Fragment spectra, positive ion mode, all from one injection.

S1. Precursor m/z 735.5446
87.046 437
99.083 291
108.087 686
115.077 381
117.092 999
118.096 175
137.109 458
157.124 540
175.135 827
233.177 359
Tentative composition C42H76N2O6P+. A better scan would help confirm this. RT = 563 s.
Peak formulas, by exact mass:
  115.077: C6H11O2+
  117.092: C6H13O2+
  157.124: C9H17O2+

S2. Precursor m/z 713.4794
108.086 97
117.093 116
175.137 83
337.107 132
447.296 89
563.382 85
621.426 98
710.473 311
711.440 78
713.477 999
By mass alone: 117.093 C6H13O2+. RT = 563 s

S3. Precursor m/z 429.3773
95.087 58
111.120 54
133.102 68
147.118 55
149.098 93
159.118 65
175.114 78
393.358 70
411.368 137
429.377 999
Tentative composition C29H49O2+. RT = 564 s.
Peak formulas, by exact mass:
  95.087: C7H11+
  133.102: C10H13+
  147.118: C11H15+
  149.098: C10H13O+
  159.118: C12H15+
  175.114: C12H15O+
  429.377: precursor

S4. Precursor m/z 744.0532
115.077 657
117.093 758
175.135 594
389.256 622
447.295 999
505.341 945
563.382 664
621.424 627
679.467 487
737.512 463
By mass alone: 115.077 C6H11O2+. RT = 566 s

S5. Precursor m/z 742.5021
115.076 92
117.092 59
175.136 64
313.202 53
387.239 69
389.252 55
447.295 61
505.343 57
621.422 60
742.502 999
Candidate ion formulas, none certain: C40H73NO9P+, score 0.31. RT = 571 s

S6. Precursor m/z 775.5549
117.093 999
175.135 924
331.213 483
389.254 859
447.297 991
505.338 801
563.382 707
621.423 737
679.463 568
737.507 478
By mass alone: 117.093 C6H13O2+. RT = 574 s

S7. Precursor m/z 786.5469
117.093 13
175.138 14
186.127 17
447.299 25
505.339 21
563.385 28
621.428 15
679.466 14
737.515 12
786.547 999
Tentatively the lipid PC O-36:6 (C44H78NO7P, [M+Na]+). This ion alone may not settle the call. RT = 574 s.
Peak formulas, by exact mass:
  117.093: C6H13O2+
  786.547: precursor

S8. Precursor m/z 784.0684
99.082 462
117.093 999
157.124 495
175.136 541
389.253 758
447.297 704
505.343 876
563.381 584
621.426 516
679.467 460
By mass alone: 157.124 C9H17O2+. RT = 575 s

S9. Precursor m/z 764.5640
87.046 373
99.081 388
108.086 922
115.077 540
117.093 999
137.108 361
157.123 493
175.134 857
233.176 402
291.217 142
Tentatively the lipid PC O-36:6 (C44H78NO7P, [M+H]+). A better scan would help confirm this. RT = 577 s.
Peak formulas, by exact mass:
  87.046: C4H7O2+
  99.081: C6H11O+
  115.077: C6H11O2+
  117.093: C6H13O2+
  157.123: C9H17O2+
  175.134: C9H19O3+
  233.176: C12H25O4+

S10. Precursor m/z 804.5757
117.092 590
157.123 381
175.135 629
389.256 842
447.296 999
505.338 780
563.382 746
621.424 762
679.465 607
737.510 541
Unassigned. RT = 587 s

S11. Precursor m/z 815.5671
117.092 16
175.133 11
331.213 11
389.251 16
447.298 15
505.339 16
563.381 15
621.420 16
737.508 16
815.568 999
Tentative composition C46H81NaO8P+. This ion alone may not settle the call. RT = 587 s.
Peak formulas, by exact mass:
  117.092: C6H13O2+
  175.133: C9H19O3+
  737.508: C40H75NaO8P+ loss of C6H6

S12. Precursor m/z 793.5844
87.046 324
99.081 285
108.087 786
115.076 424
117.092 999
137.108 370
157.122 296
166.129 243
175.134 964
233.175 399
By mass alone: 137.108 C8H13N2+, 87.046 C4H7O2+. RT = 589 s

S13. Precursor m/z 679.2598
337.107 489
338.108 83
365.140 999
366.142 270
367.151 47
Candidate ion formulas, none certain: C33H43O15+, score 0.40. RT = 592 s

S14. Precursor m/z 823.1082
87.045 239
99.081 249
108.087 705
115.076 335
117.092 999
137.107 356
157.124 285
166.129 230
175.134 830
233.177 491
By mass alone: 157.124 C9H17O2+, 87.045 C4H7O2+. RT = 599 s

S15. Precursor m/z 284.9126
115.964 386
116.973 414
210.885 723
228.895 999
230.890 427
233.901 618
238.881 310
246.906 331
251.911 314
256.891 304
Likely inorganic or metal-containing ion. RT = 616 s

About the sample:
Source: Homo sapiens
Mass spectrometer: maXis
Preparation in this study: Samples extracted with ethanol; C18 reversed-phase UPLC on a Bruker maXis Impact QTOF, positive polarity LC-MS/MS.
Sample: clinical group: healthy late preterm infant; method: C18 RP-UPLC maXis Impact positive mode; material: skin swab
MassIVE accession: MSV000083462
